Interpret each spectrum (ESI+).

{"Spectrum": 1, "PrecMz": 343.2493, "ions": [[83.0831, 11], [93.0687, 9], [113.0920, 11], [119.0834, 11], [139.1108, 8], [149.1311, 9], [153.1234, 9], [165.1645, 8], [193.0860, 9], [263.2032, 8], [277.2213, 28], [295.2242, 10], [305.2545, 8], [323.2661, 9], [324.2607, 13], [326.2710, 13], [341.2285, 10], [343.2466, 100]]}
Low-mass fragments fit 149.1311 C11H17+, 93.0687 C7H9+. RT 6.4 min.

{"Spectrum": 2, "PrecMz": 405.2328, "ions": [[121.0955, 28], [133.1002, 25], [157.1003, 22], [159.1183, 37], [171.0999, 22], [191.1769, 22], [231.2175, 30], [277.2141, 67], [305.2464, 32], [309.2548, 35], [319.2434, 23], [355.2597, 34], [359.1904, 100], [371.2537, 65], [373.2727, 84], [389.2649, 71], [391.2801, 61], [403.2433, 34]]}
Low-mass fragments fit 157.1003 C12H13+, 133.1002 C10H13+. RT 6.4 min.

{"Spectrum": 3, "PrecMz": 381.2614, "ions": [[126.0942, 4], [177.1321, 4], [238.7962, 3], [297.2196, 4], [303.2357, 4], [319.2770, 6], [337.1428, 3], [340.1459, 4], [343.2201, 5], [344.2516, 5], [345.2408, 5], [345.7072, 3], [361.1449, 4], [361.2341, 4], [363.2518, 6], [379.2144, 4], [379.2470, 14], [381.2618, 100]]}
Unknown. RT 6.4 min.

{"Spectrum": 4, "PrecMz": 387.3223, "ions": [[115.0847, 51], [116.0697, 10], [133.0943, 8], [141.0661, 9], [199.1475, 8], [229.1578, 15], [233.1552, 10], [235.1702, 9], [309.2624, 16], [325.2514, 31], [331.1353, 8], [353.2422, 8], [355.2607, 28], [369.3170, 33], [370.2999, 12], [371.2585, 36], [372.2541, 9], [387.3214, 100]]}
Ion formula C21H43N2O4+; adduct and structure open. A better scan would help confirm this. RT 6.4 min.

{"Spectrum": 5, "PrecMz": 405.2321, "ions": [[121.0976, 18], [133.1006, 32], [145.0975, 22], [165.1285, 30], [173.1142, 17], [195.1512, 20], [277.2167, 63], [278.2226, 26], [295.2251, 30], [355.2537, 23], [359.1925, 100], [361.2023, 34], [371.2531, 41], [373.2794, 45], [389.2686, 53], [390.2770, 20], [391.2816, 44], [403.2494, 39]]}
Low-mass fragments fit 133.1006 C10H13+. RT 6.4 min.

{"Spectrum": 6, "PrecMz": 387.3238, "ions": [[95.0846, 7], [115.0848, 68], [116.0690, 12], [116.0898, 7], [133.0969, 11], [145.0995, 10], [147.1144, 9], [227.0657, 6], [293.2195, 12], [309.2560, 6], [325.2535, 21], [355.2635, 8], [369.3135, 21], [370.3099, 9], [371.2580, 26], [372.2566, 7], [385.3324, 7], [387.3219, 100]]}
Ion formula C21H43N2O4+; adduct and structure open. A better scan would help confirm this. RT 6.4 min.

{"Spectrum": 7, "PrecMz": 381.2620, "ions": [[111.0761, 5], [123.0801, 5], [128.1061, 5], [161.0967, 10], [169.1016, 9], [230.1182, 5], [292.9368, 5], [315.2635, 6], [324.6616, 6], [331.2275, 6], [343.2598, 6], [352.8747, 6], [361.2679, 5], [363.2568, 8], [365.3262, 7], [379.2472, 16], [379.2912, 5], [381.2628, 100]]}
Best ion formula, uncertain: C22H37O5+. A better scan would help confirm this. RT 6.4 min.

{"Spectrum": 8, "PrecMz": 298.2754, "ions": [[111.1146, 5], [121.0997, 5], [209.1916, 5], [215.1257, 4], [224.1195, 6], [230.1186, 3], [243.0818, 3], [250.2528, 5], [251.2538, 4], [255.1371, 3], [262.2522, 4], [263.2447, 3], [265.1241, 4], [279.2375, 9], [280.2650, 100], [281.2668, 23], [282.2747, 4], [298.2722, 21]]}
Ion formula C18H36NO2+; adduct and structure open. A better scan would help confirm this. RT 6.5 min.

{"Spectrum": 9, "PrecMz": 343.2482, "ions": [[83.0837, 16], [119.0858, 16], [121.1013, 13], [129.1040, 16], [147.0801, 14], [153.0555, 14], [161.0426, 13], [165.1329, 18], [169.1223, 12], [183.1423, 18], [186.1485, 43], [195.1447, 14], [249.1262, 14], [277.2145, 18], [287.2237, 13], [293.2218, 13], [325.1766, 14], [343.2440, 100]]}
Low-mass fragments fit 169.1223 C10H17O2+, 121.1013 C9H13+. RT 6.5 min.

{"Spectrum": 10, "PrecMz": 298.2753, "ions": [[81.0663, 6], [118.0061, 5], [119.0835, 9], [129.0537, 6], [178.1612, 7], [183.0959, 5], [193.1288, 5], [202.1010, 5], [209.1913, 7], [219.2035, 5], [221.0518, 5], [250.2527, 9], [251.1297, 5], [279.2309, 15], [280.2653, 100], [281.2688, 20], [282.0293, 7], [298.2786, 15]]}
Best ion formula, uncertain: C18H36NO2+. RT 6.5 min.

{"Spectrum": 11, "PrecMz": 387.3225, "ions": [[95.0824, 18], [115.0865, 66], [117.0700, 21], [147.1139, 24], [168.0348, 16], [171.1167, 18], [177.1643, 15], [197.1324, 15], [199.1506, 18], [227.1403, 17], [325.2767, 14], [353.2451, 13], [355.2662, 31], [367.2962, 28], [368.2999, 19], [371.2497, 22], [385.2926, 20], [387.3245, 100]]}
Low-mass fragments fit 171.1167 C13H15+, 117.0700 C9H9+, 115.0865 C5H11N2O+. RT 6.5 min.

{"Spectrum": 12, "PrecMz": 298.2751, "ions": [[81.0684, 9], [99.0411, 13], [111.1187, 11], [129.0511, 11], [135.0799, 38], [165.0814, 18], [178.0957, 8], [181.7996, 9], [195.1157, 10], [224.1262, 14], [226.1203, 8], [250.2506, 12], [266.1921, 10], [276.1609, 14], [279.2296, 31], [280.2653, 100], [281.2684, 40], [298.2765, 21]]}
Best ion formula, uncertain: C18H36NO2+. RT 6.5 min.

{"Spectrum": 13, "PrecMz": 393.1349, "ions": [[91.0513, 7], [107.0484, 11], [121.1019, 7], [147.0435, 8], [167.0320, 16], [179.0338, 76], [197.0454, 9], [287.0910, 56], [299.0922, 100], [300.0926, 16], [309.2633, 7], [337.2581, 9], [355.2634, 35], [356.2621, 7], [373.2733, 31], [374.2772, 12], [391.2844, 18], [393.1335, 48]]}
Best ion formula, uncertain: C23H21O6+. A better scan would help confirm this. RT 6.5 min.

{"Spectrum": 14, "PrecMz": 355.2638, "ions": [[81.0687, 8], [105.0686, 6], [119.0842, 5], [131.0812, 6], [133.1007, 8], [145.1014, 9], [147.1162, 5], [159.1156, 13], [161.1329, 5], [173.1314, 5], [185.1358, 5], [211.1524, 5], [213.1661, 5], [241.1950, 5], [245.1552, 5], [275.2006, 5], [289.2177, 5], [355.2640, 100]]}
Low-mass fragments fit 173.1314 C13H17+, 159.1156 C12H15+, 147.1162 C11H15+, 133.1007 C10H13+, 131.0812 C5H11N2O2+, 119.0842 C9H11+, 105.0686 C8H9+. RT 6.5 min.

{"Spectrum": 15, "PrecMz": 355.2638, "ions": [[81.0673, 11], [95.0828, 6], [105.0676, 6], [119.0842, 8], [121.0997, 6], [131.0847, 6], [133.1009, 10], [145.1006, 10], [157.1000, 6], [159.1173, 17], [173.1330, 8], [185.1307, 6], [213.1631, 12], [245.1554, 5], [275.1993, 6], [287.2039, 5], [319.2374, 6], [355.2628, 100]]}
Ion formula C24H35O2+; adduct and structure open. A better scan would help confirm this. RT 6.6 min.

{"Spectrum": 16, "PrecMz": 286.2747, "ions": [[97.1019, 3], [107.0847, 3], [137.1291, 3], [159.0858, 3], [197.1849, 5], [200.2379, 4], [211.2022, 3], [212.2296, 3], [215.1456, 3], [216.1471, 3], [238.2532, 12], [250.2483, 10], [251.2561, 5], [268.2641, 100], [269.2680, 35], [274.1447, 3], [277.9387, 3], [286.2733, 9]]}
Ion formula C17H36NO2+; adduct and structure open. A better scan would help confirm this. RT 6.6 min.

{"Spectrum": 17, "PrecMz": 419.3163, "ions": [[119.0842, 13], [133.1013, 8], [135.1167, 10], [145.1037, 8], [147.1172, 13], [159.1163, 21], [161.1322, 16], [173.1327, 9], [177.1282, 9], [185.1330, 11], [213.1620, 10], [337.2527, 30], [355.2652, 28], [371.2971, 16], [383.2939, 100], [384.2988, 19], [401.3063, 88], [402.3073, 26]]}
Ion formula C26H43O4+; adduct and structure open. A better scan would help confirm this. RT 6.6 min.

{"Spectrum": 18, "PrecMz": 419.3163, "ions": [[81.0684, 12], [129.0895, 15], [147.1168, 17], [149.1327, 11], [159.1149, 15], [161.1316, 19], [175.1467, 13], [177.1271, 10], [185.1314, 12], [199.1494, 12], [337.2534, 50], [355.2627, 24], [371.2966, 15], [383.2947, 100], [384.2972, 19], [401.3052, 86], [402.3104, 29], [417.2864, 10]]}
Ion formula C26H43O4+; adduct and structure open. A better scan would help confirm this. RT 6.6 min.

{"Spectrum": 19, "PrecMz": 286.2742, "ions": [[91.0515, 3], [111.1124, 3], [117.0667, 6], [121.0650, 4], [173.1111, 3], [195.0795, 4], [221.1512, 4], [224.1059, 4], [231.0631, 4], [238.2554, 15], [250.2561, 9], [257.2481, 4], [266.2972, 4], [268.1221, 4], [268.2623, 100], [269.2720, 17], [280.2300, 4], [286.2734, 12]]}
Likely formula C17H35NO2 ([M+H]+, ion C17H36NO2+). RT 6.6 min.
Fragment ions: 268.2623 C17H34NO+; 286.2734 C17H36NO2+ (precursor)

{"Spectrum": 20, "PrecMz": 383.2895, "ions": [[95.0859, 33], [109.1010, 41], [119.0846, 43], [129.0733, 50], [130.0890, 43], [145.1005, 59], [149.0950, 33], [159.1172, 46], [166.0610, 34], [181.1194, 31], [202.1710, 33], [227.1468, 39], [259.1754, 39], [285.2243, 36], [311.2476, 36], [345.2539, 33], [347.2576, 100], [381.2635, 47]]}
Low-mass fragments fit 145.1005 C11H13+, 119.0846 C9H11+, 109.1010 C8H13+. RT 6.6 min.

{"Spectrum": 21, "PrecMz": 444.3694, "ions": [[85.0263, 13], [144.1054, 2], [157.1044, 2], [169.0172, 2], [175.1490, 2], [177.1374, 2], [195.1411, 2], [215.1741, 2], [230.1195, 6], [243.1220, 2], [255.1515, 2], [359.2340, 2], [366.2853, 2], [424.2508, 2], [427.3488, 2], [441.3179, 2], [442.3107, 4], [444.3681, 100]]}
Ion formula C25H50NO5+; adduct and structure open. A better scan would help confirm this. RT 6.6 min.

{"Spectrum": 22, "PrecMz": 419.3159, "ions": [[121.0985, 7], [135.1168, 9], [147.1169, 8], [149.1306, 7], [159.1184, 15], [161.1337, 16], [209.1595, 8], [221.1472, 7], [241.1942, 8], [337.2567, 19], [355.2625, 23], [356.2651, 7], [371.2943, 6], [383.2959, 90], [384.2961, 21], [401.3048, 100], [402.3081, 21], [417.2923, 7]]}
Ion formula C26H43O4+; adduct and structure open. A better scan would help confirm this. RT 6.7 min.

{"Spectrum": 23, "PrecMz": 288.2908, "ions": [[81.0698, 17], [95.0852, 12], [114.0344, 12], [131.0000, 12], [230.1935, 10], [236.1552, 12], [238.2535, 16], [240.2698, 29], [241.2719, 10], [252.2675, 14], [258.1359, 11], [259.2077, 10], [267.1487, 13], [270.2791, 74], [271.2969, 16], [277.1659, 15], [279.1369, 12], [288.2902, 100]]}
Precursor loses H2O to 270.2791, 2 H2O to 252.2675. Low-mass fragments fit 81.0698 C6H9+. RT 6.7 min.

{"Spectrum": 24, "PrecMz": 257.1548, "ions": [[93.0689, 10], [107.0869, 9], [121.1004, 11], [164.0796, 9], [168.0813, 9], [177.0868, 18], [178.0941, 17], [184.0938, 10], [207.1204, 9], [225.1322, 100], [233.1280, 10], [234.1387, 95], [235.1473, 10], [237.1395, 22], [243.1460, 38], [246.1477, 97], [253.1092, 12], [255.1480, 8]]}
Low-mass fragments fit 121.1004 C9H13+, 93.0689 C7H9+. RT 6.8 min.

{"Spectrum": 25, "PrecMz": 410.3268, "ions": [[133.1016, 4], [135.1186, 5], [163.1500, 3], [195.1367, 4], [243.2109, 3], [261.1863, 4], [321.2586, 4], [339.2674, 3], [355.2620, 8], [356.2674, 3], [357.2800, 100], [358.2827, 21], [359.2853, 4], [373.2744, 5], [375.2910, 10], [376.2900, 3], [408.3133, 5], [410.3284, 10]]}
Ion formula C24H44NO4+; adduct and structure open. A better scan would help confirm this. RT 6.8 min.

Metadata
Source: Mus musculus
Acquired on: maXis
Preparation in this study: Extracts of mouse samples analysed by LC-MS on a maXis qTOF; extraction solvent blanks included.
Genotype: Iga knockout
Model: MUP-uPA
Title: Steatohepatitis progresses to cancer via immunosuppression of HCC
